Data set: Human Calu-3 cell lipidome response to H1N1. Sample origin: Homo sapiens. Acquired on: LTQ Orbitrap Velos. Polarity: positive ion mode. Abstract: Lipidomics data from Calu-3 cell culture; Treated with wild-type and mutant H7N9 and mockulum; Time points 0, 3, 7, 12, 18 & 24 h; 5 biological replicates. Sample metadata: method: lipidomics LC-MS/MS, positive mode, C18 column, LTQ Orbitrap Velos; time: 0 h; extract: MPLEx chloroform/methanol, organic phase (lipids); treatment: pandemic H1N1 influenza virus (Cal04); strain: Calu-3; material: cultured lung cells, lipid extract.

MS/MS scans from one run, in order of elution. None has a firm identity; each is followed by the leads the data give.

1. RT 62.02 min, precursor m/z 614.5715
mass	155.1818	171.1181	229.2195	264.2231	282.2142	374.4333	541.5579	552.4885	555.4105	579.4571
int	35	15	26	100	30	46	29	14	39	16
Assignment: Ion formula probably C37H76NO5+. A better scan would help confirm this.

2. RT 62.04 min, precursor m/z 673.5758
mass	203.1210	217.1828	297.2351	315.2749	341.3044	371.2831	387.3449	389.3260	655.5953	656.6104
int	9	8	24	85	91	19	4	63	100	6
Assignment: Ion formula probably C43H77O5+. Some main peaks are unassigned, so the spectrum may be mixed.

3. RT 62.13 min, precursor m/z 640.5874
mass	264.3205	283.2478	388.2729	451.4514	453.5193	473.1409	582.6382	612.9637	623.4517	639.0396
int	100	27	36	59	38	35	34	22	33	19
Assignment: Ion formula probably C39H78NO5+.

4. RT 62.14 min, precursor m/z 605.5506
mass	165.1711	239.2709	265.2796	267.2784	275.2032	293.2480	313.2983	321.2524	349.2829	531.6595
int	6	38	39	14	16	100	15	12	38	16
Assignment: Ion formula probably C39H73O4+.

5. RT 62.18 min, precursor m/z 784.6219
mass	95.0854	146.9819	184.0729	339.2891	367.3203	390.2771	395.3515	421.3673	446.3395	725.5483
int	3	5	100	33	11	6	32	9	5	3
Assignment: Likely the lipid PE O-40:3 (C45H86NO7P, [M+H]+). (p = 0.75).
Annotated peaks: 184.0729 C5H15NO4P+ | 339.2891 C21H39O3+ | 367.3203 C23H43O3+ | 390.2771 C20H41NO4P+ | 395.3515 C25H47O3+ | 421.3673 C27H49O3+ | 446.3395 C24H49NO4P+

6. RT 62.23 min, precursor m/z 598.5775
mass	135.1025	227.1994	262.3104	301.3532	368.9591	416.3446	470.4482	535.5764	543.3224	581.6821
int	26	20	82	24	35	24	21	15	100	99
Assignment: Ion formula probably C37H76NO4+. A better scan would help confirm this.

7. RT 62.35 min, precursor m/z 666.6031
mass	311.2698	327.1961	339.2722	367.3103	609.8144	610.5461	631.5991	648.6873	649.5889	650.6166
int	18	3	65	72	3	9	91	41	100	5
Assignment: The ion is C41H80NO5+. A better scan would help confirm this. Some main peaks are unassigned, so the spectrum may be mixed.

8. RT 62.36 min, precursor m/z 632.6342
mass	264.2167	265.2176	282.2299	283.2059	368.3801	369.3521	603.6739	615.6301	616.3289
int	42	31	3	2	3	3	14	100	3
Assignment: Likely the lipid Cer 42:1;O2 (C42H83NO3, [M+H-H2O]+). A better scan would help confirm this. (p = 0.77)

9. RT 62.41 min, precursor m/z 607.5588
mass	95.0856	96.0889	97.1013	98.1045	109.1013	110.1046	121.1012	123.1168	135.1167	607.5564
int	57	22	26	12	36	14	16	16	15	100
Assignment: Low-mass fragments fit 135.1167 C10H15+, 123.1168 C9H15+, 121.1012 C9H13+, 109.1013 C8H13+, 97.1013 C7H13+, 95.0856 C7H11+. No confident formula. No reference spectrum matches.

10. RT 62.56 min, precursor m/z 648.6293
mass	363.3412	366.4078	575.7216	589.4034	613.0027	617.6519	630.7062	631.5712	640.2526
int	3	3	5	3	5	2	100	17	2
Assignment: The ion is C42H82NO3+. A better scan would help confirm this. Some main peaks are unassigned, so the spectrum may be mixed.

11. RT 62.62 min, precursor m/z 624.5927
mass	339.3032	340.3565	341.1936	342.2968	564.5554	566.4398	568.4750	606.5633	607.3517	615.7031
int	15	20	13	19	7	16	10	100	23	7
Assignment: Ion formula probably C39H78NO4+.

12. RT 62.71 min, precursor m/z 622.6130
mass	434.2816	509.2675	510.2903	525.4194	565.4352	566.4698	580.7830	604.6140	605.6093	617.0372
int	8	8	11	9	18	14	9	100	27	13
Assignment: Ion formula probably C40H80NO3+.

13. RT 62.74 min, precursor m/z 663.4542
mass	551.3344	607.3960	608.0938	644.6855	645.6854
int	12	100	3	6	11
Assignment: Ion formula probably C42H64O4P+.

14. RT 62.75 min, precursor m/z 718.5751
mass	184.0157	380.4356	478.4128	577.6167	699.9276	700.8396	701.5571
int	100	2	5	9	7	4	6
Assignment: Ion formula probably C40H81NO7P+. A better scan would help confirm this. (p = 0.68).
Annotated peaks: 184.0157 C7H7NO3P+

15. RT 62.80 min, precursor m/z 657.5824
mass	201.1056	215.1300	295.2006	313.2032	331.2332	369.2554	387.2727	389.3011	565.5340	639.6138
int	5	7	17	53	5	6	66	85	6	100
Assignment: The ion is C43H77O4+. A better scan would help confirm this. Some main peaks are unassigned, so the spectrum may be mixed.

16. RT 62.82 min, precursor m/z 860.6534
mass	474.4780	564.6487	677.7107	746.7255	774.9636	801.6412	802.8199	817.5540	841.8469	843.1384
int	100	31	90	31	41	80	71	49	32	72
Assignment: Tentatively the lipid PE 46:5 (C51H92NO8P, [M+H-H2O]+).

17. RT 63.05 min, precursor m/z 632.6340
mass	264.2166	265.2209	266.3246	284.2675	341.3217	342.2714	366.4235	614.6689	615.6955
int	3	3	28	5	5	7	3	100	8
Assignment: The ion is C42H82NO2+. A better scan would help confirm this. Some main peaks are unassigned, so the spectrum may be mixed.

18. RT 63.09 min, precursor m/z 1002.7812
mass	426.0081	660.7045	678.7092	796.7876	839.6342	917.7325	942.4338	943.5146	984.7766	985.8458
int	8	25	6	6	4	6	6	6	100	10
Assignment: Ion formula probably C56H108NO13+.

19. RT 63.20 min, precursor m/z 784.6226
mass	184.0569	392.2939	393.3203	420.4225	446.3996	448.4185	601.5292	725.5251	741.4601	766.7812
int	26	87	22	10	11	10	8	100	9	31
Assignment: Ion formula probably C45H87NO7P+.

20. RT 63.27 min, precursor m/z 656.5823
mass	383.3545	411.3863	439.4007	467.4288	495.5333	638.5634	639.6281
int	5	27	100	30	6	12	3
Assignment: The ion is C39H78NO6+. A better scan would help confirm this. (p = 0.98)

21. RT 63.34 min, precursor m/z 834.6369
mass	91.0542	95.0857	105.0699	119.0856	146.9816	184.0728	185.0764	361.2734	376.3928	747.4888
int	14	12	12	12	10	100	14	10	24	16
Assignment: Ion formula probably C49H89NO7P+. A better scan would help confirm this. (p = 0.68).
Annotated peaks: 91.0542 C7H7+ | 95.0857 C7H11+ | 105.0699 C8H9+ | 119.0856 C9H11+ | 184.0728 C5H15NO4P+ | 361.2734 C23H37O3+ | 376.3928 C26H50N+

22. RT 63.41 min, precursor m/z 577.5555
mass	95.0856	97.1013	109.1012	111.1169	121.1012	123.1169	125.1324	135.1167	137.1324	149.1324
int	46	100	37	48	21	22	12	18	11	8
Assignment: Ion formula probably C38H73O3+. This ion alone may not settle the call. (p = 0.51).
Annotated peaks: 95.0856 C7H11+ | 97.1013 C7H13+ | 109.1012 C8H13+ | 111.1169 C8H15+ | 121.1012 C9H13+ | 123.1169 C9H15+ | 125.1324 C9H17+ | 135.1167 C10H15+ | 137.1324 C10H17+ | 149.1324 C11H17+

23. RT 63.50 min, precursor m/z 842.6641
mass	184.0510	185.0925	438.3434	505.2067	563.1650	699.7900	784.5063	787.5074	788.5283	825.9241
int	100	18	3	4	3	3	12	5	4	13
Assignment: Ion formula probably C48H93NO8P+. A better scan would help confirm this. (p = 0.76).
Annotated peaks: 184.0510 C12H8O2+•

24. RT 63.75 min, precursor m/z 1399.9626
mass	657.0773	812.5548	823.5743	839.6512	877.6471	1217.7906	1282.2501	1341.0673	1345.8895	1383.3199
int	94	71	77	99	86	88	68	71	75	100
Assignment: Ion formula probably C77H141O17P2+. This ion alone may not settle the call. Some main peaks are unassigned, so the spectrum may be mixed.

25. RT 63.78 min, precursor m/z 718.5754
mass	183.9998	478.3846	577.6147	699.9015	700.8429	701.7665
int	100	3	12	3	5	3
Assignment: Likely the lipid PC O-32:1 (C40H80NO7P, [M+H]+). (p = 0.71).
Annotated peaks: 183.9998 C3H7NO6P+

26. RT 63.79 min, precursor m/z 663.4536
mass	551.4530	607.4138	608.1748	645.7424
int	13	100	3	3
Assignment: The ion is C42H64O4P+. A better scan would help confirm this. Some main peaks are unassigned, so the spectrum may be mixed.

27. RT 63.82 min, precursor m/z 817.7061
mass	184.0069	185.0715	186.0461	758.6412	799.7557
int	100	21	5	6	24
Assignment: Ion formula probably C47H96N2O6P+. The selected precursor is its M+2 isotope peak.

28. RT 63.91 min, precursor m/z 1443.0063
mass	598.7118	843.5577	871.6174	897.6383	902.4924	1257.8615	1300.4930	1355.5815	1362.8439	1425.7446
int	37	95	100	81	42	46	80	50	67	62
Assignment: Ion formula probably C79H146NO17P2+. Some main peaks are unassigned, so the spectrum may be mixed.

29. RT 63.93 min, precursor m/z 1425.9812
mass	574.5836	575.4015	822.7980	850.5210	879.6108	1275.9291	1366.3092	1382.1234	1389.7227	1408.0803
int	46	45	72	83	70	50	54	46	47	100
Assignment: Ion formula probably C79H143O17P2+. This ion alone may not settle the call. Some main peaks are unassigned, so the spectrum may be mixed.

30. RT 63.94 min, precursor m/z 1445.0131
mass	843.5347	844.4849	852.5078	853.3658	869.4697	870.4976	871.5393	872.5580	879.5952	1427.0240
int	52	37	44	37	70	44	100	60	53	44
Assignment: Ion formula probably C79H146NO17P2+. The selected precursor is its M+2 isotope peak.

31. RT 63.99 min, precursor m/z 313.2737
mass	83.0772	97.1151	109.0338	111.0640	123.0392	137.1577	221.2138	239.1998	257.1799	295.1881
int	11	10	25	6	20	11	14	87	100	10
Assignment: The ion is C19H37O3+. A better scan would help confirm this.

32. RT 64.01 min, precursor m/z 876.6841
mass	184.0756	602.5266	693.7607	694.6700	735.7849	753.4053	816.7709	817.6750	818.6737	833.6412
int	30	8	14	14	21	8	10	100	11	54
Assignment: Ion formula probably C52H95NO7P+.

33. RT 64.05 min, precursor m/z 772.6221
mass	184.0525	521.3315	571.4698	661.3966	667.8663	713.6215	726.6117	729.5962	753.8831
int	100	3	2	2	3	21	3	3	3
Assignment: Likely the lipid PC O-36:2 (C44H86NO7P, [M+H]+). (p = 0.72).
Annotated peaks: 713.6215 C43H86O5P+ (loss of CHNO2)

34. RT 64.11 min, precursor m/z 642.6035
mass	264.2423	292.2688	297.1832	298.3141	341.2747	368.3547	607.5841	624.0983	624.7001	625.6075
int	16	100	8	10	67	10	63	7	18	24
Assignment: Ion formula probably C39H80NO5+.
